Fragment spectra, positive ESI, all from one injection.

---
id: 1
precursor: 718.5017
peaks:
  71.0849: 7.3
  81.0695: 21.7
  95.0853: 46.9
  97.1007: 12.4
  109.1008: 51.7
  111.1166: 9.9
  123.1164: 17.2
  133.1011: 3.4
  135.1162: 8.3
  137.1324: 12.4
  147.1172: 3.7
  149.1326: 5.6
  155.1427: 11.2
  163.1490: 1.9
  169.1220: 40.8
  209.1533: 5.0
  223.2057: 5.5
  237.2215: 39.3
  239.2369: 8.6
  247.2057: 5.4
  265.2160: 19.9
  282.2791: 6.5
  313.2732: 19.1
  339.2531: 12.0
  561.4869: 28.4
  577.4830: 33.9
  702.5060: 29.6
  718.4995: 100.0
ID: Best ion formula, uncertain: C38H73NO9P+. Retention time: 1156 s.
Fragment ions: 71.0849 = C5H11+; 81.0695 = C6H9+; 95.0853 = C7H11+; 97.1007 = C7H13+; 109.1008 = C8H13+; 111.1166 = C8H15+; 123.1164 = C9H15+; 133.1011 = C10H13+; 135.1162 = C10H15+; 137.1324 = C10H17+; 147.1172 = C11H15+; 149.1326 = C11H17+; 155.1427 = C10H19O+; 169.1220 = C10H17O2+; 209.1533 = C13H21O2+; 223.2057 = C15H27O+; 237.2215 = C16H29O+; 239.2369 = C16H31O+; 247.2057 = C17H27O+; 265.2160 = C17H29O2+; 282.2791 = C18H36NO+; 313.2732 = C19H37O3+; 339.2531 = C20H35O4+; 561.4869 = C36H65O4+; 577.4830 = C36H65O5+; 718.4995 = precursor

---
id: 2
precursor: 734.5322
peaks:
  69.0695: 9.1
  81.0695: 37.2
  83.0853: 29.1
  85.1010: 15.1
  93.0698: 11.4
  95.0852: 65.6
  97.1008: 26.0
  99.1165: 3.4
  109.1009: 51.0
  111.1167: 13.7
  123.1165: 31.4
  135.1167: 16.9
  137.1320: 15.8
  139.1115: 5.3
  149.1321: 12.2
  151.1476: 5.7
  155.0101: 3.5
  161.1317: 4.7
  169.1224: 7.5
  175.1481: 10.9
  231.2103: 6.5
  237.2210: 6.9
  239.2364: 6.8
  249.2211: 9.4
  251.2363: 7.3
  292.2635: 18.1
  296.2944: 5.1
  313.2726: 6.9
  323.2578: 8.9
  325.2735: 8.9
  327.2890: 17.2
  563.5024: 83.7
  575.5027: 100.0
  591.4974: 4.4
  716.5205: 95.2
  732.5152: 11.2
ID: Best ion formula, uncertain: C39H77NO9P+. Retention time: 1179 s.
Fragment ions: 69.0695 = C5H9+; 81.0695 = C6H9+; 83.0853 = C6H11+; 85.1010 = C6H13+; 93.0698 = C7H9+; 95.0852 = C7H11+; 97.1008 = C7H13+; 109.1009 = C8H13+; 111.1167 = C8H15+; 123.1165 = C9H15+; 135.1167 = C10H15+; 137.1320 = C10H17+; 139.1115 = C9H15O+; 149.1321 = C11H17+; 151.1476 = C11H19+; 161.1317 = C12H17+; 169.1224 = C10H17O2+; 175.1481 = C13H19+; 231.2103 = C17H27+; 237.2210 = C16H29O+; 239.2364 = C16H31O+; 249.2211 = C17H29O+; 251.2363 = C17H31O+; 292.2635 = C19H34NO+; 296.2944 = C19H38NO+; 313.2726 = C19H37O3+; 323.2578 = C20H35O3+; 325.2735 = C20H37O3+; 327.2890 = C20H39O3+; 563.5024 = C36H67O4+; 575.5027 = C37H67O4+; 591.4974 = C37H67O5+; 716.5205 = C39H75NO8P+ (H2O lost)

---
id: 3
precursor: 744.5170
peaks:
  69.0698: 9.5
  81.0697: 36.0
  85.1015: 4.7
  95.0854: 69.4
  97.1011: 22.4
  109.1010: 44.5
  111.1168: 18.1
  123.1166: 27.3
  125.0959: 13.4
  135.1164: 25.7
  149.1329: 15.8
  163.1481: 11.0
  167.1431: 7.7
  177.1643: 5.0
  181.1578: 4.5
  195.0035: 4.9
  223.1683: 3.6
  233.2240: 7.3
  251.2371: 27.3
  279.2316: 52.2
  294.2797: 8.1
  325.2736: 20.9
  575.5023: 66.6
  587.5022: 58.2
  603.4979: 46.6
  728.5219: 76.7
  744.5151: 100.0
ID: Best ion formula, uncertain: C40H75NO9P+. Retention time: 1138 s.
Fragment ions: 69.0698 = C5H9+; 81.0697 = C6H9+; 85.1015 = C6H13+; 95.0854 = C7H11+; 97.1011 = C7H13+; 109.1010 = C8H13+; 111.1168 = C8H15+; 123.1166 = C9H15+; 125.0959 = C8H13O+; 135.1164 = C10H15+; 149.1329 = C11H17+; 163.1481 = C12H19+; 167.1431 = C11H19O+; 177.1643 = C13H21+; 181.1578 = C12H21O+; 223.1683 = C14H23O2+; 251.2371 = C17H31O+; 279.2316 = C18H31O2+; 294.2797 = C19H36NO+; 325.2736 = C20H37O3+; 575.5023 = C37H67O4+; 587.5022 = C38H67O4+; 603.4979 = C38H67O5+; 744.5151 = precursor

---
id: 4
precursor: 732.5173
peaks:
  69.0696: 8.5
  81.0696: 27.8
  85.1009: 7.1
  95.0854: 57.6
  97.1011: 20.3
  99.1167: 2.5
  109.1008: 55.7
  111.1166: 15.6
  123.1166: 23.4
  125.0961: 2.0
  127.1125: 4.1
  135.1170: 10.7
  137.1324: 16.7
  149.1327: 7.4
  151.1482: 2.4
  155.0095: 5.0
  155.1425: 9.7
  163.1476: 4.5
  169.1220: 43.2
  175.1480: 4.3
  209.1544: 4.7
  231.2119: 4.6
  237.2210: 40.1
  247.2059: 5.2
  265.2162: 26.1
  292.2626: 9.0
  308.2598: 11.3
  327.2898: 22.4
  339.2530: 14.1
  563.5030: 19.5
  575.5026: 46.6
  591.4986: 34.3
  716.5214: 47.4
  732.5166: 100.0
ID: Probably PE 34:2;O, C39H74NO9P, as [M+H]+. Retention time: 1191 s.
Fragment ions: 69.0696 = C5H9+; 81.0696 = C6H9+; 85.1009 = C6H13+; 95.0854 = C7H11+; 97.1011 = C7H13+; 99.1167 = C7H15+; 109.1008 = C8H13+; 111.1166 = C8H15+; 123.1166 = C9H15+; 127.1125 = C8H15O+; 135.1170 = C10H15+; 137.1324 = C10H17+; 149.1327 = C11H17+; 151.1482 = C11H19+; 155.0095 = C3H8O5P+; 155.1425 = C10H19O+; 163.1476 = C12H19+; 169.1220 = C10H17O2+; 175.1480 = C13H19+; 209.1544 = C13H21O2+; 231.2119 = C17H27+; 237.2210 = C16H29O+; 247.2059 = C17H27O+; 265.2162 = C17H29O2+; 292.2626 = C19H34NO+; 308.2598 = C19H34NO2+; 327.2898 = C20H39O3+; 339.2530 = C20H35O4+; 563.5030 = C36H67O4+; 575.5026 = C37H67O4+; 591.4986 = C37H67O5+; 732.5166 = precursor

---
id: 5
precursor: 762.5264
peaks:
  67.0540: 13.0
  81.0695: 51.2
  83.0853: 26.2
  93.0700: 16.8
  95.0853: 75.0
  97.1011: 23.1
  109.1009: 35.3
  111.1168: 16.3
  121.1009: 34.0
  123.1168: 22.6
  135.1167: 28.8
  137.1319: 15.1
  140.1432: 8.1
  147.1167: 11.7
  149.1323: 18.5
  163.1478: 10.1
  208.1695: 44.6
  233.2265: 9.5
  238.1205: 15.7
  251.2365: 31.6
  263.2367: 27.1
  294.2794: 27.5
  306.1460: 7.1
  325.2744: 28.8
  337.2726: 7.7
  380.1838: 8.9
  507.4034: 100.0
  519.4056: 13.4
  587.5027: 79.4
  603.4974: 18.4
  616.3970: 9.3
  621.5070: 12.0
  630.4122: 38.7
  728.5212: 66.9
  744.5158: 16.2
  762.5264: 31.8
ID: Probably PS 34:1, C40H76NO10P, as [M+H]+. Retention time: 1123 s.
Fragment ions: 67.0540 = C5H7+; 81.0695 = C6H9+; 83.0853 = C6H11+; 93.0700 = C7H9+; 95.0853 = C7H11+; 97.1011 = C7H13+; 109.1009 = C8H13+; 111.1168 = C8H15+; 121.1009 = C9H13+; 123.1168 = C9H15+; 135.1167 = C10H15+; 137.1319 = C10H17+; 140.1432 = C9H18N+; 147.1167 = C11H15+; 149.1323 = C11H17+; 163.1478 = C12H19+; 208.1695 = C13H22NO+; 233.2265 = C17H29+; 238.1205 = C9H21NO4P+; 251.2365 = C17H31O+; 263.2367 = C18H31O+; 294.2794 = C19H36NO+; 306.1460 = C13H25NO5P+; 325.2744 = C20H37O3+; 337.2726 = C21H37O3+; 507.4034 = C31H55O5+; 519.4056 = C32H55O5+; 587.5027 = C38H67O4+; 603.4974 = C38H67O5+; 616.3970 = C32H59NO8P+; 621.5070 = C38H69O6+; 630.4122 = C33H61NO8P+; 744.5158 = C40H75NO9P+ (H2O lost); 762.5264 = precursor

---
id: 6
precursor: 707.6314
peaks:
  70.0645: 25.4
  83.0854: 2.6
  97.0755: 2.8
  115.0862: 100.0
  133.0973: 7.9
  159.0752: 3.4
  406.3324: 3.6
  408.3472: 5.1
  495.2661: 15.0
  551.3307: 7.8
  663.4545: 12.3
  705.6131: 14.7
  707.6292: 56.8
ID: C43H83N2O5+; most likely C43H82N2O5 as [M+H]+. No structure assigned. Retention time: 1398 s.
Chance of each structure for C43H82N2O5 [M+H]+: CCCCCCCCC=CCCCCCCCC(=O)OC(CCCCCCCCCCC)CCCCCCCC(=O)NC(CCCN)C(=O)O: 0.09; CCCCCCCCC=CCCCC(CCCCCCCC(=O)NC(CCCN)C(=O)O)OC(=O)CCCCCCCCCCCCCCC: 0.03; CCCCCCCCC=CC(CCCCCCCCC(=O)NC(CCCN)C(=O)O)OC(=O)CCCCCCCCCCCCCCCCC: 0.03; not listed: 0.85
Fragment ions: 70.0645 = C4H8N+; 115.0862 = C5H11N2O+; 133.0973 = C5H13N2O2+; 408.3472 = C25H46NO3+; 707.6292 = precursor

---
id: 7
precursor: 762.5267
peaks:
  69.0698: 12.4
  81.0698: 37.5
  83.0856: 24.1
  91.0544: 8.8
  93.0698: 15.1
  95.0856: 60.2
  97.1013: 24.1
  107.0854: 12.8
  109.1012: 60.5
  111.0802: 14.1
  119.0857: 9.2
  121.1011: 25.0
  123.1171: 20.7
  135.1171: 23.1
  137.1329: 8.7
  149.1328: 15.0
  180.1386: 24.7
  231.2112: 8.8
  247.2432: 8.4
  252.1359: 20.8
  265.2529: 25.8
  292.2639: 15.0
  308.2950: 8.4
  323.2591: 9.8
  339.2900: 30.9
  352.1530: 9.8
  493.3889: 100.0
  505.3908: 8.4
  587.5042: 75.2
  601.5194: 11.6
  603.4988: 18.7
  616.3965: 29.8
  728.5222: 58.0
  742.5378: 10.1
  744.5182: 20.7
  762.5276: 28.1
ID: Tentatively the lipid PS 34:1 (C40H76NO10P, [M+H]+). Retention time: 1153 s.
Fragment ions: 69.0698 = C5H9+; 81.0698 = C6H9+; 83.0856 = C6H11+; 91.0544 = C7H7+; 93.0698 = C7H9+; 95.0856 = C7H11+; 97.1013 = C7H13+; 107.0854 = C8H11+; 109.1012 = C8H13+; 111.0802 = C7H11O+; 119.0857 = C9H11+; 121.1011 = C9H13+; 123.1171 = C9H15+; 135.1171 = C10H15+; 137.1329 = C10H17+; 149.1328 = C11H17+; 180.1386 = C11H18NO+; 231.2112 = C17H27+; 247.2432 = C18H31+; 252.1359 = C10H23NO4P+; 265.2529 = C18H33O+; 292.2639 = C19H34NO+; 308.2950 = C20H38NO+; 323.2591 = C20H35O3+; 339.2900 = C21H39O3+; 493.3889 = C30H53O5+; 505.3908 = C31H53O5+; 587.5042 = C38H67O4+; 601.5194 = C39H69O4+; 603.4988 = C38H67O5+; 616.3965 = C32H59NO8P+; 744.5182 = C40H75NO9P+ (H2O lost); 762.5276 = precursor

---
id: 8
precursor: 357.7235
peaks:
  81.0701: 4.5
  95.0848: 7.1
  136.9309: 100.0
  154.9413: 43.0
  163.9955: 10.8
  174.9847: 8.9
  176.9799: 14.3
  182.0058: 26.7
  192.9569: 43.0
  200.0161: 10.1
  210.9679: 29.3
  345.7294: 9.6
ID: Reads as inorganic or metal-containing ion. Retention time: 1434 s.

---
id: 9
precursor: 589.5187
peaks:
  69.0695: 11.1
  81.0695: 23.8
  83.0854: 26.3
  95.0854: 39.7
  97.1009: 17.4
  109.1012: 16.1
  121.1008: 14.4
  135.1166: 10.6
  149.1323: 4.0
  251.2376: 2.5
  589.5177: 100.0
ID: C38H69O4+; most likely C38H70O5 as [M+H-H2O]+. No structure assigned. Retention time: 1202 s.
Fragment ions: 69.0695 = C5H9+; 81.0695 = C6H9+; 83.0854 = C6H11+; 95.0854 = C7H11+; 97.1009 = C7H13+; 109.1012 = C8H13+; 121.1008 = C9H13+; 135.1166 = C10H15+; 149.1323 = C11H17+; 251.2376 = C17H31O+; 589.5177 = precursor

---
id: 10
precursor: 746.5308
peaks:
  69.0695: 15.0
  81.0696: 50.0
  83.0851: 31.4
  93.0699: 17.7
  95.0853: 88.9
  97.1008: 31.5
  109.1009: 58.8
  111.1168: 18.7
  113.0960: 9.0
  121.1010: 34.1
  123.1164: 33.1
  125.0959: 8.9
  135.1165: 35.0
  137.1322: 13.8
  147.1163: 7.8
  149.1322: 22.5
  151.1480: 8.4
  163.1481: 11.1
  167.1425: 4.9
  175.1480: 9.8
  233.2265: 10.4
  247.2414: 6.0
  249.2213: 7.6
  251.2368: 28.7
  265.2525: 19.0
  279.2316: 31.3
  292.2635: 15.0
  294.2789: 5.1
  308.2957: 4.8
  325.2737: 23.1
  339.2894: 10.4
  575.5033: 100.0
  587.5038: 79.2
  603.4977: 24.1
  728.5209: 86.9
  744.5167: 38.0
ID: C40H77NO9P+; most likely C40H76NO9P as [M+H]+. No structure assigned. Retention time: 1143 s.
Fragment ions: 69.0695 = C5H9+; 81.0696 = C6H9+; 83.0851 = C6H11+; 93.0699 = C7H9+; 95.0853 = C7H11+; 97.1008 = C7H13+; 109.1009 = C8H13+; 111.1168 = C8H15+; 113.0960 = C7H13O+; 121.1010 = C9H13+; 123.1164 = C9H15+; 125.0959 = C8H13O+; 135.1165 = C10H15+; 137.1322 = C10H17+; 147.1163 = C11H15+; 149.1322 = C11H17+; 151.1480 = C11H19+; 163.1481 = C12H19+; 167.1425 = C11H19O+; 175.1480 = C13H19+; 233.2265 = C17H29+; 247.2414 = C18H31+; 249.2213 = C17H29O+; 251.2368 = C17H31O+; 265.2525 = C18H33O+; 279.2316 = C18H31O2+; 292.2635 = C19H34NO+; 294.2789 = C19H36NO+; 308.2957 = C20H38NO+; 325.2737 = C20H37O3+; 339.2894 = C21H39O3+; 575.5033 = C37H67O4+; 587.5038 = C38H67O4+; 603.4977 = C38H67O5+; 728.5209 = C40H75NO8P+ (H2O lost)

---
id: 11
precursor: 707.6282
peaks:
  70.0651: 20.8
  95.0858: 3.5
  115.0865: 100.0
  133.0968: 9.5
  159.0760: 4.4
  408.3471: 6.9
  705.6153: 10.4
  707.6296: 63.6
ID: C43H83N2O5+; most likely C43H82N2O5 as [M+H]+. No structure assigned. Retention time: 1242 s.
Chance of each structure for C43H82N2O5 [M+H]+: CCCCCCCCC=CCCCCCCCC(=O)OC(CCCCCCCCCCC)CCCCCCCC(=O)NC(CCCN)C(=O)O: 0.09; CCCCCCCCC=CCCCC(CCCCCCCC(=O)NC(CCCN)C(=O)O)OC(=O)CCCCCCCCCCCCCCC: 0.03; CCCCCCCCC=CC(CCCCCCCCC(=O)NC(CCCN)C(=O)O)OC(=O)CCCCCCCCCCCCCCCCC: 0.03; not listed: 0.85
Fragment ions: 70.0651 = C4H8N+; 115.0865 = C5H11N2O+; 133.0968 = C5H13N2O2+; 159.0760 = C6H11N2O3+; 408.3471 = C25H46NO3+; 707.6296 = precursor

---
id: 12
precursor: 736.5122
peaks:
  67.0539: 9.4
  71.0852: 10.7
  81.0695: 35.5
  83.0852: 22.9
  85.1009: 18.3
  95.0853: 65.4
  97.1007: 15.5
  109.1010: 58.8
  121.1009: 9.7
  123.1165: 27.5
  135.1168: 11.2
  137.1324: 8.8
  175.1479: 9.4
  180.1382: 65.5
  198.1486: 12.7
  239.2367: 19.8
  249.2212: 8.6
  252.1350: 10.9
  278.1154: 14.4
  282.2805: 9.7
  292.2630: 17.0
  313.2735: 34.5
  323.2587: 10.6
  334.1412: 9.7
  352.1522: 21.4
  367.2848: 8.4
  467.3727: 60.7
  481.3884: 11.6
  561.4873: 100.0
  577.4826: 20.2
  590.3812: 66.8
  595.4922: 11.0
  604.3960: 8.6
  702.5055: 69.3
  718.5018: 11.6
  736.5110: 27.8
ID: Tentatively the lipid PE 33:1;O2 (C38H74NO10P, [M+H]+). Retention time: 1130 s.
Fragment ions: 67.0539 = C5H7+; 71.0852 = C5H11+; 81.0695 = C6H9+; 83.0852 = C6H11+; 85.1009 = C6H13+; 95.0853 = C7H11+; 97.1007 = C7H13+; 109.1010 = C8H13+; 121.1009 = C9H13+; 123.1165 = C9H15+; 135.1168 = C10H15+; 137.1324 = C10H17+; 175.1479 = C13H19+; 180.1382 = C11H18NO+; 198.1486 = C11H20NO2+; 239.2367 = C16H31O+; 249.2212 = C17H29O+; 252.1350 = C10H23NO4P+; 278.1154 = C11H21NO5P+; 282.2805 = C18H36NO+; 292.2630 = C19H34NO+; 313.2735 = C19H37O3+; 323.2587 = C20H35O3+; 334.1412 = C14H25NO6P+; 367.2848 = C22H39O4+; 467.3727 = C28H51O5+; 481.3884 = C29H53O5+; 561.4873 = C36H65O4+; 577.4826 = C36H65O5+; 590.3812 = C30H57NO8P+; 595.4922 = C36H67O6+; 604.3960 = C31H59NO8P+; 718.5018 = C38H73NO9P+ (H2O lost); 736.5110 = precursor

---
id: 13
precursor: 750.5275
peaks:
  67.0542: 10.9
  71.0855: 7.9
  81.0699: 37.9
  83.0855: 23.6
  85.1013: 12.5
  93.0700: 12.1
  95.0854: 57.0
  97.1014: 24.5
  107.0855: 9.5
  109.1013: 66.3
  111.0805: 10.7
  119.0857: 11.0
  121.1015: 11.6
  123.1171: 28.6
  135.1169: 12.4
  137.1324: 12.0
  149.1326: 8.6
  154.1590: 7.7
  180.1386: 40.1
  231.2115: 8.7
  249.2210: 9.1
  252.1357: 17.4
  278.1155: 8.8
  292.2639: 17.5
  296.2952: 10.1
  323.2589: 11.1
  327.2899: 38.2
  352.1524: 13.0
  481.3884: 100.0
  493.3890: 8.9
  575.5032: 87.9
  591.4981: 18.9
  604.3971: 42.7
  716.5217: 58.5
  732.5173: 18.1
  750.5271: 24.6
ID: Best ion formula, uncertain: C39H77NO10P+. Retention time: 1175 s.
Fragment ions: 67.0542 = C5H7+; 71.0855 = C5H11+; 81.0699 = C6H9+; 83.0855 = C6H11+; 85.1013 = C6H13+; 93.0700 = C7H9+; 95.0854 = C7H11+; 97.1014 = C7H13+; 107.0855 = C8H11+; 109.1013 = C8H13+; 111.0805 = C7H11O+; 119.0857 = C9H11+; 121.1015 = C9H13+; 123.1171 = C9H15+; 135.1169 = C10H15+; 137.1324 = C10H17+; 149.1326 = C11H17+; 154.1590 = C10H20N+; 180.1386 = C11H18NO+; 231.2115 = C17H27+; 249.2210 = C17H29O+; 252.1357 = C10H23NO4P+; 278.1155 = C11H21NO5P+; 292.2639 = C19H34NO+; 296.2952 = C19H38NO+; 323.2589 = C20H35O3+; 327.2899 = C20H39O3+; 481.3884 = C29H53O5+; 493.3890 = C30H53O5+; 575.5032 = C37H67O4+; 591.4981 = C37H67O5+; 604.3971 = C31H59NO8P+; 732.5173 = C39H75NO9P+ (H2O lost); 750.5271 = precursor

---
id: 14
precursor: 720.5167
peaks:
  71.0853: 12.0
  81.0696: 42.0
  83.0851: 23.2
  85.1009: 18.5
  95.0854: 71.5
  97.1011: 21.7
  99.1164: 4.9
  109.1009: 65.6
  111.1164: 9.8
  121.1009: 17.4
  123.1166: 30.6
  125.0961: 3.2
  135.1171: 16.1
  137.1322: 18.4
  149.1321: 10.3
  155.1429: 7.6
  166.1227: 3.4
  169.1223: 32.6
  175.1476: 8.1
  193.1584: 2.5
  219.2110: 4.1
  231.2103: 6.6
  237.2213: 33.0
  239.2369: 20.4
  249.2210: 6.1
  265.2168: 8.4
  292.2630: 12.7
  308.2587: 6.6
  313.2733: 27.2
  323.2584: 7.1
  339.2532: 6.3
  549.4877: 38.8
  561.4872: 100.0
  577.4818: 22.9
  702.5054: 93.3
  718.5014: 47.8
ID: Neutral losses: H2O to 702.5054. Ranked ion formulas (unconfirmed): C38H75NO9P+ (100% of fragment height); C45H70NO6+ (100% of fragment height); C40H70N3O8+ (100% of fragment height). If right, neutral C38H74NO9P, [M+H]+. Assuming C38H75NO9P+: fragment formulas: 702.5054 C38H73NO8P+, 577.4818 C36H65O5+, 561.4872 C36H65O4+, 549.4877 C35H65O4+, 339.2532 C20H35O4+, 323.2584 C20H35O3+, 313.2733 C19H37O3+, 308.2587 C19H34NO2+, 292.2630 C19H34NO+, 265.2168 C17H29O2+, 249.2210 C17H29O+, 239.2369 C16H31O+, 237.2213 C16H29O+, 231.2103 C17H27+, 219.2110 C16H27+, 175.1476 C13H19+, 169.1223 C10H17O2+, 155.1429 C10H19O+, 149.1321 C11H17+, 137.1322 C10H17+, 135.1171 C10H15+, 123.1166 C9H15+, 121.1009 C9H13+, 111.1164 C8H15+, 109.1009 C8H13+, 99.1164 C7H15+, 97.1011 C7H13+, 95.0854 C7H11+, 85.1009 C6H13+, 83.0851 C6H11+, 81.0696 C6H9+, 71.0853 C5H11+. Retention time: 1150 s.

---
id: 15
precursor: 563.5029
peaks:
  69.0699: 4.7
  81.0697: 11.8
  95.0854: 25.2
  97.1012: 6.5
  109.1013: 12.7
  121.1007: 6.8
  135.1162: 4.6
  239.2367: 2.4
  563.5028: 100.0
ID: Best ion formula, uncertain: C36H67O4+. Retention time: 1181 s.
Fragment ions: 69.0699 = C5H9+; 81.0697 = C6H9+; 95.0854 = C7H11+; 97.1012 = C7H13+; 109.1013 = C8H13+; 121.1007 = C9H13+; 135.1162 = C10H15+; 239.2367 = C16H31O+; 563.5028 = precursor

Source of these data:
Organism: Pleionea
Mass spectrometer: impact II
Extract: Lyophilized
Strain: CnH1-48
Medium: agar
Project: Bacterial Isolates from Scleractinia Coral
